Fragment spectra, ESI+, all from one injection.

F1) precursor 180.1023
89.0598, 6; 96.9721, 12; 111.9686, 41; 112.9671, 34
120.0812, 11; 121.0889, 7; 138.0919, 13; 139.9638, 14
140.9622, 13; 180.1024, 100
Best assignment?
Best ion formula, uncertain: C10H14NO2+. A better scan would help confirm this. Observed at 228 s.

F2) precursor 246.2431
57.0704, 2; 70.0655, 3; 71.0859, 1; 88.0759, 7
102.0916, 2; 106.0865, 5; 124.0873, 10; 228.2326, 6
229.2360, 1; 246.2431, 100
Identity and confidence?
Ion formula C14H32NO2+; adduct and structure open. Class: Fatty Acyls. Observed at 229 s.
Assigned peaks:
  246.2431 C14H32NO2+ (precursor)
  228.2326 C14H30NO+ loss of H2O
  71.0859 C5H11+
  57.0704 C4H9+

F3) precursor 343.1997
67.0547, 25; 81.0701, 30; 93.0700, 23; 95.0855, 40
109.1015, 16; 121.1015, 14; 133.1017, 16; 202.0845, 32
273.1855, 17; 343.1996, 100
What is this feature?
Best ion formula, uncertain: C18H28N2NaO3+. Another ion of the same compound would help confirm this. Observed at 231 s.
Assigned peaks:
  343.1996 C18H28N2NaO3+ (precursor)
  273.1855 C18H25O2+ loss of H3N2NaO
  202.0845 C10H13NNaO2+
  133.1017 C10H13+
  121.1015 C9H13+
  109.1015 C8H13+
  95.0855 C7H11+
  93.0700 C7H9+
  81.0701 C6H9+
  67.0547 C5H7+

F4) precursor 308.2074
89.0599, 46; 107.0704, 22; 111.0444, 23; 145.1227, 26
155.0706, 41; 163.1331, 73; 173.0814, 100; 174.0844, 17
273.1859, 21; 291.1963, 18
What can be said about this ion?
Ion formula C14H30NO6+; adduct and structure open. Observed at 235 s.
Assigned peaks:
  163.1331 C8H19O3+
  155.0706 C8H11O3+
  145.1227 C8H17O2+
  111.0444 C6H7O2+
  107.0704 C4H11O3+
  89.0599 C4H9O2+

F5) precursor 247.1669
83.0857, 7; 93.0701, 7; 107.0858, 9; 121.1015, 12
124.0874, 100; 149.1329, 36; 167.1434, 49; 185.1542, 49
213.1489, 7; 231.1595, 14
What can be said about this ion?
Best ion formula, uncertain: C12H19N6+. This spectrum alone may not be enough to confirm it. Observed at 236 s.
Assigned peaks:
  124.0874 C6H10N3+
  107.0858 C8H11+
  93.0701 C7H9+
  83.0857 C6H11+

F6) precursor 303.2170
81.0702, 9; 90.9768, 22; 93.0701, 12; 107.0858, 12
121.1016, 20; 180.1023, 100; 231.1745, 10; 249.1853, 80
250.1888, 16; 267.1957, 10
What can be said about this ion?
C16H31O5+; most likely C16H30O5 as [M+H]+. No structure assigned. Much of the strong signal is not assigned to this ion. Observed at 236 s.

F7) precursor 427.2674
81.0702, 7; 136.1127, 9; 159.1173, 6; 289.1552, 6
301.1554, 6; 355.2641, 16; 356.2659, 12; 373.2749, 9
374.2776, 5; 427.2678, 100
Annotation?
By mass alone: 159.1173 C12H15+, 136.1127 C9H14N+, 81.0702 C6H9+. Observed at 237 s.

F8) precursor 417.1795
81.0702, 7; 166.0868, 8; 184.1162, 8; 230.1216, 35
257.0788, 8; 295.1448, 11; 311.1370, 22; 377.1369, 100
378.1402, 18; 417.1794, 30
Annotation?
Ion formula C23H26N2NaO4+; adduct and structure open. Another ion of the same compound would help confirm this. Much of the strong signal is not assigned to this ion. Observed at 248 s.

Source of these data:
Acquired on: maXis II
Sample: run type: standard
Data set: Foodomics - Workshop Dataset
